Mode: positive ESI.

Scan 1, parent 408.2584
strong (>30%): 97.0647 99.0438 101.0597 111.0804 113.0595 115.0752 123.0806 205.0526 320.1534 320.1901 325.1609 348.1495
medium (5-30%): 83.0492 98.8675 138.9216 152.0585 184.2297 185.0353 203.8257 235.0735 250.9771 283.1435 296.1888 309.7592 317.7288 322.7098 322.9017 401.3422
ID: Best ion formula, uncertain: C19H38NO8+. Retention 5.5 min.

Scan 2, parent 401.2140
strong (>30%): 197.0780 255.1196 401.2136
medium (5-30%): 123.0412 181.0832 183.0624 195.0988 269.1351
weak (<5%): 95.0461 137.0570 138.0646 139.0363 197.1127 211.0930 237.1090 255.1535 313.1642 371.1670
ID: Likely formula C18H34O8 ([M+Na]+, ion C18H34NaO8+). Retention 5.5 min.
Fragment ions: 181.0832 C8H14NaO3+ | 183.0624 C7H12NaO4+ | 195.0988 C9H16NaO3+ | 197.0780 C8H14NaO4+ | 255.1196 C11H20NaO5+ | 269.1351 C12H22NaO5+ | 401.2136 C18H34NaO8+ (precursor)

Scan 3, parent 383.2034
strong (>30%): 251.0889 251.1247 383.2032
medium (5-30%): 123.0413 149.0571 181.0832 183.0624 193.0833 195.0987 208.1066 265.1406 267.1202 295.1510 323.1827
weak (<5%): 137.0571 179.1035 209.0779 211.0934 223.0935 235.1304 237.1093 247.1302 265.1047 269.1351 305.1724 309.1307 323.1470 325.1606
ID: Likely formula C18H32O7 ([M+Na]+, ion C18H32NaO7+). Retention 5.6 min.
Fragment ions: 137.0571 C6H10NaO2+ | 149.0571 C7H10NaO2+ | 179.1035 C9H16NaO2+ | 181.0832 C8H14NaO3+ | 183.0624 C7H12NaO4+ | 193.0833 C9H14NaO3+ | 195.0987 C9H16NaO3+ | 209.0779 C9H14NaO4+ | 211.0934 C9H16NaO4+ | 223.0935 C10H16NaO4+ | 235.1304 C12H20NaO3+ | 237.1093 C11H18NaO4+ | 247.1302 C13H20NaO3+ | 251.0889 C11H16NaO5+ | 251.1247 C12H20NaO4+ | 265.1047 C12H18NaO5+ | 265.1406 C13H22NaO4+ | 267.1202 C12H20NaO5+ | 269.1351 C12H22NaO5+ | 295.1510 C14H24NaO5+ | 309.1307 C14H22NaO6+ | 323.1827 C16H28NaO5+ | 325.1606 C15H26NaO6+ | 383.2032 C18H32NaO7+ (precursor)

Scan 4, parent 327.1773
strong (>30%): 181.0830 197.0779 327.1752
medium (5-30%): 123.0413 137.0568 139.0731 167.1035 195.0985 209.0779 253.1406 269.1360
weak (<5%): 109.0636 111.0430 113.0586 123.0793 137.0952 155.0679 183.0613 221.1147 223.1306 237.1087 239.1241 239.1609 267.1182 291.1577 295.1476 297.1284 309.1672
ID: Best ion formula, uncertain: C15H28NaO6+. Retention 5.6 min.
Fragment ions: 109.0636 C7H9O+ | 111.0430 C6H7O2+ | 113.0586 C6H9O2+ | 123.0793 C8H11O+ | 137.0568 C6H10NaO2+ | 137.0952 C9H13O+ | 139.0731 C6H12NaO2+ | 155.0679 C6H12NaO3+ | 167.1035 C8H16NaO2+ | 181.0830 C8H14NaO3+ | 183.0613 C7H12NaO4+ | 195.0985 C9H16NaO3+ | 197.0779 C8H14NaO4+ | 209.0779 C9H14NaO4+ | 221.1147 C11H18NaO3+ | 223.1306 C11H20NaO3+ | 237.1087 C11H18NaO4+ | 239.1241 C11H20NaO4+ | 239.1609 C12H24NaO3+ | 253.1406 C12H22NaO4+ | 267.1182 C12H20NaO5+ | 269.1360 C12H22NaO5+ | 309.1672 C15H26NaO5+ | 327.1752 C15H28NaO6+ (precursor)

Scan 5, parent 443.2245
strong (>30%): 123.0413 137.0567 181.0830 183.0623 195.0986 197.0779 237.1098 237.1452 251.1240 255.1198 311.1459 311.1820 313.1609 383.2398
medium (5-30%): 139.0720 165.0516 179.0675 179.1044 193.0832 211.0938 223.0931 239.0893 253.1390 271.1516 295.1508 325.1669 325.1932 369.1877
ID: Best ion formula, uncertain: C20H36NaO9+. Retention 5.6 min.
Fragment ions: 137.0567 C6H10NaO2+ | 139.0720 C6H12NaO2+ | 165.0516 C7H10NaO3+ | 179.0675 C8H12NaO3+ | 179.1044 C9H16NaO2+ | 181.0830 C8H14NaO3+ | 183.0623 C7H12NaO4+ | 193.0832 C9H14NaO3+ | 195.0986 C9H16NaO3+ | 197.0779 C8H14NaO4+ | 211.0938 C9H16NaO4+ | 223.0931 C10H16NaO4+ | 237.1098 C11H18NaO4+ | 237.1452 C12H22NaO3+ | 251.1240 C12H20NaO4+ | 253.1390 C12H22NaO4+ | 255.1198 C11H20NaO5+ | 271.1516 C12H24NaO5+ | 295.1508 C14H24NaO5+ | 311.1459 C14H24NaO6+ | 311.1820 C15H28NaO5+ | 313.1609 C14H26NaO6+ | 369.1877 C17H30NaO7+

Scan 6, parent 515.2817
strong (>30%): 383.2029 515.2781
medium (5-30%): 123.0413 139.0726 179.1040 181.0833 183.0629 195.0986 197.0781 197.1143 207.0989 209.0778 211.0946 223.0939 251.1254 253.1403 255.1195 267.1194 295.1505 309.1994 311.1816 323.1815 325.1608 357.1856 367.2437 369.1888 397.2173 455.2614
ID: Tentative formulas, best first: C24H44NaO10+ (100% of fragment height). Neutral losses: C2H4O2 to 455.2614. Retention 5.6 min.

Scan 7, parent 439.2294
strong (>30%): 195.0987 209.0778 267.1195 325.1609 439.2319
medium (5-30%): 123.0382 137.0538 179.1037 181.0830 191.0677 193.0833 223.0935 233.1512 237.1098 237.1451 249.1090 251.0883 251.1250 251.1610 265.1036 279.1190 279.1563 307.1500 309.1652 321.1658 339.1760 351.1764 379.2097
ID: Tentative formulas, best first: C21H36NaO8+ (92% of fragment height). Retention 5.7 min.

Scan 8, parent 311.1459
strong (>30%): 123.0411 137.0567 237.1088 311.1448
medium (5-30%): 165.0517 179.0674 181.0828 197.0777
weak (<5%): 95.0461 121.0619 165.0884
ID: Likely formula C14H24O6 ([M+Na]+, ion C14H24NaO6+). A better scan would help confirm this. Retention 5.7 min.
Fragment ions: 137.0567 C6H10NaO2+ | 165.0517 C7H10NaO3+ | 179.0674 C8H12NaO3+ | 181.0828 C8H14NaO3+ | 197.0777 C8H14NaO4+ | 237.1088 C11H18NaO4+ | 311.1448 C14H24NaO6+ (precursor)

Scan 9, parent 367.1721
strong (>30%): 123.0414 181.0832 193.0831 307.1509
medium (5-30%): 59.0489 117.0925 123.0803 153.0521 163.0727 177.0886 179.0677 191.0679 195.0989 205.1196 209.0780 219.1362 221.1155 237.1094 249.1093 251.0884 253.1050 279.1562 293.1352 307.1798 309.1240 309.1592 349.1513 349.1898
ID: Best ion formula, uncertain: C17H28NaO7+. Retention 5.8 min.
Fragment ions: 59.0489 C3H7O+ | 123.0803 C8H11O+ | 153.0521 C6H10NaO3+ | 163.0727 C8H12NaO2+ | 177.0886 C9H14NaO2+ | 179.0677 C8H12NaO3+ | 181.0832 C8H14NaO3+ | 191.0679 C9H12NaO3+ | 193.0831 C9H14NaO3+ | 195.0989 C9H16NaO3+ | 205.1196 C11H18NaO2+ | 209.0780 C9H14NaO4+ | 219.1362 C14H19O2+ | 221.1155 C13H17O3+ | 237.1094 C11H18NaO4+ | 249.1093 C12H18NaO4+ | 251.0884 C11H16NaO5+ | 279.1562 C14H24NaO4+ | 293.1352 C14H22NaO5+ | 307.1509 C15H24NaO5+

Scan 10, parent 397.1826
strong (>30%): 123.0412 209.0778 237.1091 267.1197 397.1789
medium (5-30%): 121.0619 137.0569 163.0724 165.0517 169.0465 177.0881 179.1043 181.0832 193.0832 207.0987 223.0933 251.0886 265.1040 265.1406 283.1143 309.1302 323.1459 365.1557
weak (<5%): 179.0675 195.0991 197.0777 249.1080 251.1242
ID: Likely formula C18H30O8 ([M+Na]+, ion C18H30NaO8+). Retention 5.9 min.
Fragment ions: 121.0619 C6H10NaO+ | 137.0569 C6H10NaO2+ | 163.0724 C8H12NaO2+ | 165.0517 C7H10NaO3+ | 169.0465 C6H10NaO4+ | 177.0881 C9H14NaO2+ | 179.1043 C9H16NaO2+ | 181.0832 C8H14NaO3+ | 193.0832 C9H14NaO3+ | 197.0777 C8H14NaO4+ | 207.0987 C10H16NaO3+ | 209.0778 C9H14NaO4+ | 223.0933 C10H16NaO4+ | 237.1091 C11H18NaO4+ | 251.0886 C11H16NaO5+ | 251.1242 C12H20NaO4+ | 265.1040 C12H18NaO5+ | 265.1406 C13H22NaO4+ | 267.1197 C12H20NaO5+ | 283.1143 C12H20NaO6+ | 309.1302 C14H22NaO6+ | 323.1459 C15H24NaO6+ | 365.1557 C17H26NaO7+ | 397.1789 C18H30NaO8+ (precursor)

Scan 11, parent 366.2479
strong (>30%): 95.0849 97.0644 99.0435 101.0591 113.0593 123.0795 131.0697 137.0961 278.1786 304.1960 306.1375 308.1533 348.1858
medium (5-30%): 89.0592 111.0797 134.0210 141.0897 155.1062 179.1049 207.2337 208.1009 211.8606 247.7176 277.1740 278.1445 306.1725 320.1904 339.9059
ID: Fragments with one fitting formula: 155.1062 C9H15O2+, 137.0961 C9H13O+, 131.0697 C6H11O3+, 113.0593 C6H9O2+, 101.0591 C5H9O2+, 99.0435 C5H7O2+, 97.0644 C6H9O+, 95.0849 C7H11+, 89.0592 C4H9O2+. Commonly read as 89.0592 (polyethylene glycol unit), though other structures fit. Retention 5.9 min.

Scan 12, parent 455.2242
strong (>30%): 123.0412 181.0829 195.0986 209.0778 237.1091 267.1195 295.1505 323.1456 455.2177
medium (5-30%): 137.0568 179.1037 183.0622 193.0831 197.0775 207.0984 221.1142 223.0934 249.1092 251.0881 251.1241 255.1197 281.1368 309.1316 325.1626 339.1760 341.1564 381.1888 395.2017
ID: Tentative formulas, best first: C21H36NaO9+ (100% of fragment height). Neutral losses: C2H4O2 to 395.2017. Retention 6.0 min.

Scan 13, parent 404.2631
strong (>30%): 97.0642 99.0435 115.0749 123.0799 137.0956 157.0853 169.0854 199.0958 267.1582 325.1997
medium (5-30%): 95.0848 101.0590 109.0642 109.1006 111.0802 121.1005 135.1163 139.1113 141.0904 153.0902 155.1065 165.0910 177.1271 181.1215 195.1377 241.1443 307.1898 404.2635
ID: Best ion formula, uncertain: C20H38NO7+. Retention 6.1 min.
Fragment ions: 95.0848 C7H11+ | 97.0642 C6H9O+ | 99.0435 C5H7O2+ | 101.0590 C5H9O2+ | 109.0642 C7H9O+ | 109.1006 C8H13+ | 111.0802 C7H11O+ | 115.0749 C6H11O2+ | 121.1005 C9H13+ | 123.0799 C8H11O+ | 135.1163 C10H15+ | 137.0956 C9H13O+ | 139.1113 C9H15O+ | 141.0904 C8H13O2+ | 153.0902 C9H13O2+ | 155.1065 C9H15O2+ | 157.0853 C8H13O3+ | 165.0910 C10H13O2+ | 169.0854 C9H13O3+ | 177.1271 C12H17O+ | 181.1215 C11H17O2+ | 195.1377 C12H19O2+ | 199.0958 C10H15O4+ | 307.1898 C18H27O4+ | 325.1997 C18H29O5+ | 404.2635 C20H38NO7+ (precursor)

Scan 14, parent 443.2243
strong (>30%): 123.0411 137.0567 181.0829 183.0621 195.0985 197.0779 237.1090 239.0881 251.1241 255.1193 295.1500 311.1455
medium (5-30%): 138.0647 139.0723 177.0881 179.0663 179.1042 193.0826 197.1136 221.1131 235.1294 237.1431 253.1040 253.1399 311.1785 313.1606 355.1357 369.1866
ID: Tentative formulas, best first: C20H36NaO9+ (94% of fragment height). Retention 6.2 min.

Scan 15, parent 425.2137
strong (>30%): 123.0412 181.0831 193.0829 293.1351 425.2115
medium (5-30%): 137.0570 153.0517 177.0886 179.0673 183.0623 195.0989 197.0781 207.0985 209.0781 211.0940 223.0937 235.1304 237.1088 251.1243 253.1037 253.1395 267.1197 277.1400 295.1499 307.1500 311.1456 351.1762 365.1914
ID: Likely formula C20H34O8 ([M+Na]+, ion C20H34NaO8+). A better scan would help confirm this. Retention 6.2 min.
Fragment ions: 137.0570 C6H10NaO2+ | 153.0517 C6H10NaO3+ | 177.0886 C9H14NaO2+ | 179.0673 C8H12NaO3+ | 181.0831 C8H14NaO3+ | 183.0623 C7H12NaO4+ | 193.0829 C9H14NaO3+ | 195.0989 C9H16NaO3+ | 197.0781 C8H14NaO4+ | 207.0985 C10H16NaO3+ | 209.0781 C9H14NaO4+ | 211.0940 C9H16NaO4+ | 223.0937 C10H16NaO4+ | 235.1304 C12H20NaO3+ | 237.1088 C11H18NaO4+ | 251.1243 C12H20NaO4+ | 253.1037 C11H18NaO5+ | 253.1395 C12H22NaO4+ | 267.1197 C12H20NaO5+ | 277.1400 C14H22NaO4+ | 293.1351 C14H22NaO5+ | 295.1499 C14H24NaO5+ | 307.1500 C15H24NaO5+ | 311.1456 C14H24NaO6+ | 351.1762 C17H28NaO6+ | 365.1914 C18H30NaO6+ | 425.2115 C20H34NaO8+ (precursor)

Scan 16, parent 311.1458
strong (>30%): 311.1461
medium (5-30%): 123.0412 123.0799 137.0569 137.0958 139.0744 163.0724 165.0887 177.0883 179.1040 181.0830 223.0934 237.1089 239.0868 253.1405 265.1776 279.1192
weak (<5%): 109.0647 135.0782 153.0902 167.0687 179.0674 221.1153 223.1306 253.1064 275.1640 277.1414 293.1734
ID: Best ion formula, uncertain: C14H24NaO6+. Retention 6.2 min.
Fragment ions: 109.0647 C7H9O+ | 123.0799 C8H11O+ | 135.0782 C7H12NaO+ | 137.0569 C6H10NaO2+ | 137.0958 C9H13O+ | 139.0744 C8H11O2+ | 153.0902 C9H13O2+ | 163.0724 C8H12NaO2+ | 165.0887 C8H14NaO2+ | 167.0687 C9H11O3+ | 177.0883 C9H14NaO2+ | 179.0674 C8H12NaO3+ | 179.1040 C9H16NaO2+ | 181.0830 C8H14NaO3+ | 223.0934 C10H16NaO4+ | 223.1306 C11H20NaO3+ | 237.1089 C11H18NaO4+ | 253.1405 C12H22NaO4+ | 279.1192 C13H20NaO5+ | 311.1461 C14H24NaO6+ (precursor)

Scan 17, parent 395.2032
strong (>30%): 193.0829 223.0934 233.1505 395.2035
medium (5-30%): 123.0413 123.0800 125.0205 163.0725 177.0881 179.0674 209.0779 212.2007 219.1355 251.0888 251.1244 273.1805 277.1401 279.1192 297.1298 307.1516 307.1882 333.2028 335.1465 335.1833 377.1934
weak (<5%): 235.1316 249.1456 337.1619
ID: Likely formula C19H32O7 ([M+Na]+, ion C19H32NaO7+). Retention 6.2 min.
Fragment ions: 123.0800 C8H11O+ | 125.0205 C4H6NaO3+ | 163.0725 C8H12NaO2+ | 177.0881 C9H14NaO2+ | 179.0674 C8H12NaO3+ | 193.0829 C9H14NaO3+ | 209.0779 C9H14NaO4+ | 219.1355 C12H20NaO2+ | 223.0934 C10H16NaO4+ | 233.1505 C13H22NaO2+ | 235.1316 C14H19O3+ | 249.1456 C13H22NaO3+ | 251.0888 C11H16NaO5+ | 251.1244 C12H20NaO4+ | 273.1805 C16H26NaO2+ | 277.1401 C14H22NaO4+ | 279.1192 C13H20NaO5+ | 297.1298 C13H22NaO6+ | 307.1882 C18H27O4+ | 333.2028 C18H30NaO4+ | 335.1465 C16H24NaO6+ | 335.1833 C19H27O5+ | 377.1934 C19H30NaO6+ | 395.2035 C19H32NaO7+ (precursor)

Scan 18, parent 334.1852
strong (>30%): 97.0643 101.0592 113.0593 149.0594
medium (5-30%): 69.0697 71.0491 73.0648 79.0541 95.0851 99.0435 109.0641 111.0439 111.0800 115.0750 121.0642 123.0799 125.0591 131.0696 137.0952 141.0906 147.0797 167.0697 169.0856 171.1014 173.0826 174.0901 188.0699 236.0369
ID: Likely formula C15H24O7 ([M+NH4]+, ion C15H28NO7+). Retention 6.2 min.
Possible structures for C15H24O7 [M+NH4]+ (probability): CC1(C)OCC(C2OC(C)(C)OC2C2OC(C)(C)OC2=O)O1 (11%) | none of these (89%)
Fragment ions: 69.0697 C5H9+ | 71.0491 C4H7O+ | 73.0648 C4H9O+ | 79.0541 C6H7+ | 95.0851 C7H11+ | 97.0643 C6H9O+ | 99.0435 C5H7O2+ | 101.0592 C5H9O2+ | 109.0641 C7H9O+ | 111.0439 C6H7O2+ | 111.0800 C7H11O+ | 113.0593 C6H9O2+ | 115.0750 C6H11O2+ | 121.0642 C8H9O+ | 123.0799 C8H11O+ | 125.0591 C7H9O2+ | 131.0696 C6H11O3+ | 137.0952 C9H13O+ | 141.0906 C8H13O2+ | 147.0797 C10H11O+ | 149.0594 C9H9O2+ | 167.0697 C9H11O3+ | 169.0856 C9H13O3+ | 171.1014 C9H15O3+ | 173.0826 C11H11NO+• | 174.0901 C11H12NO+

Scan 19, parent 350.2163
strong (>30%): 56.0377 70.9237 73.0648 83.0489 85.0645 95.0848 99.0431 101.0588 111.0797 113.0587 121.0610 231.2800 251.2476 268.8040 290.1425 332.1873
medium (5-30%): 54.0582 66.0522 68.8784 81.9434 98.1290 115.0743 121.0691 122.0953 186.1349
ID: Best ion formula, uncertain: C16H32NO7+. Retention 6.4 min.
Fragment ions: 73.0648 C4H9O+ | 83.0489 C5H7O+ | 85.0645 C5H9O+ | 95.0848 C7H11+ | 99.0431 C5H7O2+ | 101.0588 C5H9O2+ | 111.0797 C7H11O+ | 113.0587 C6H9O2+ | 115.0743 C6H11O2+ | 122.0953 C8H12N+

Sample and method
Acquired on: LTQ Orbitrap Elite
Run type: standard
Material: sea spray aerosol on filter
Project: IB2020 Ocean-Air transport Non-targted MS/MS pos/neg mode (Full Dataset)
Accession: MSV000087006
